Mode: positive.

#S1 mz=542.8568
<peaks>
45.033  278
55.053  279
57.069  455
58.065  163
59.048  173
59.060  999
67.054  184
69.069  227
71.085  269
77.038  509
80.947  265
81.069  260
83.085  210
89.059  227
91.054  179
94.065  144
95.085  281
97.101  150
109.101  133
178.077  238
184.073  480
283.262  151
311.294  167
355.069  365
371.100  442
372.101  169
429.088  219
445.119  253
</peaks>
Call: Low-mass fragments fit 97.101 C7H13+, 94.065 C6H8N+. Formula: undetermined. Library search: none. Retention time: 1172 s.

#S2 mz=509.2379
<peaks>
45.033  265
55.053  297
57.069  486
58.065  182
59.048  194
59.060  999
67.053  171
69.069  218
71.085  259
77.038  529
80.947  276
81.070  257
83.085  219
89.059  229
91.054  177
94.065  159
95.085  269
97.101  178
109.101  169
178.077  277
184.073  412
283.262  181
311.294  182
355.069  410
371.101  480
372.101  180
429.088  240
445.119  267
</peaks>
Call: Low-mass fragments fit 97.101 C7H13+, 94.065 C6H8N+, 91.054 C7H7+, 81.070 C6H9+, 58.065 C3H8N+. Formula: undetermined. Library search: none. Retention time: 1174 s.

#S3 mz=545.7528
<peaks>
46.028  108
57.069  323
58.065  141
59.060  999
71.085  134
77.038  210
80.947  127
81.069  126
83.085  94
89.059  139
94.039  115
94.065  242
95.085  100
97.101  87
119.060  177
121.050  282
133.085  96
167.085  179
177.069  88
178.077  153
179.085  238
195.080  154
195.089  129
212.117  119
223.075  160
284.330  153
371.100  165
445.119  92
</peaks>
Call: Low-mass fragments fit 94.065 C6H8N+. Formula: undetermined. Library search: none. Retention time: 1172 s.

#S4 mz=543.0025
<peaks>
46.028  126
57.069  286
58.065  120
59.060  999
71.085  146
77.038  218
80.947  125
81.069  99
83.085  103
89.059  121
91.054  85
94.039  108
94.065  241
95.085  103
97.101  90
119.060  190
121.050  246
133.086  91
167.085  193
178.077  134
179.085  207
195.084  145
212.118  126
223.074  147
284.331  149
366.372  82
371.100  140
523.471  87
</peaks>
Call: Low-mass fragments fit 97.101 C7H13+, 94.065 C6H8N+, 91.054 C7H7+, 58.065 C3H8N+. Formula: undetermined. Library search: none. Retention time: 1175 s.

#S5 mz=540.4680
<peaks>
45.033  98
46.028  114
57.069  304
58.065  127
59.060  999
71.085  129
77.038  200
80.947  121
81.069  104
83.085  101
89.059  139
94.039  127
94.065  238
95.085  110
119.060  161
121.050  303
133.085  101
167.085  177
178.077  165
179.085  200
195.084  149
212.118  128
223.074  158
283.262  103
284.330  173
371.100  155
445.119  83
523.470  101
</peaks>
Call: Low-mass fragments fit 71.085 C5H11+, 58.065 C3H8N+. Formula: undetermined. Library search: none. Retention time: 1174 s.

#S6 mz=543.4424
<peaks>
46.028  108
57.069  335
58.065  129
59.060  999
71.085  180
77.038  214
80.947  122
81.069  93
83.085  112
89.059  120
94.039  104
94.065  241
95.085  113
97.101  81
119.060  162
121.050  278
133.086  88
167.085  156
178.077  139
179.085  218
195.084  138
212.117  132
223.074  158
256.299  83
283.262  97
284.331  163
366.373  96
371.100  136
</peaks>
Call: Low-mass fragments fit 94.065 C6H8N+, 71.085 C5H11+, 58.065 C3H8N+. Formula: undetermined. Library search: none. Retention time: 1172 s.

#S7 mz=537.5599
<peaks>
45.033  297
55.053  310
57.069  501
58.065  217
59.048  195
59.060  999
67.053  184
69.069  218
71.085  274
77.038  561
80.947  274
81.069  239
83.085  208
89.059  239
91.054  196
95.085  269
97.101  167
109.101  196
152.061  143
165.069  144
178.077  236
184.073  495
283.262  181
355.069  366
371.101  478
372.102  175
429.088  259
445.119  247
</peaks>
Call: Low-mass fragments fit 97.101 C7H13+. Formula: undetermined. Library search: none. Retention time: 1176 s.

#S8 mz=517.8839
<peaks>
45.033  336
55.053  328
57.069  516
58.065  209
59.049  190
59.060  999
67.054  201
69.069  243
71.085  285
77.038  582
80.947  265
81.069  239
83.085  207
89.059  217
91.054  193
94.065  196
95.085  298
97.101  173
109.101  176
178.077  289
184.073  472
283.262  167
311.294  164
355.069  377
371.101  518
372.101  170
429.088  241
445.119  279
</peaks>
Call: Low-mass fragments fit 97.101 C7H13+, 94.065 C6H8N+, 91.054 C7H7+, 83.085 C6H11+, 58.065 C3H8N+. Formula: undetermined. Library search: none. Retention time: 1176 s.

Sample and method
Source given for the study: Water
Preparation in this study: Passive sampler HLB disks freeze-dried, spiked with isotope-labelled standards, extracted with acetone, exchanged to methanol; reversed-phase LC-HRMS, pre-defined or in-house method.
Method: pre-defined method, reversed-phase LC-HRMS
Material: river water passive sampler extract
Repository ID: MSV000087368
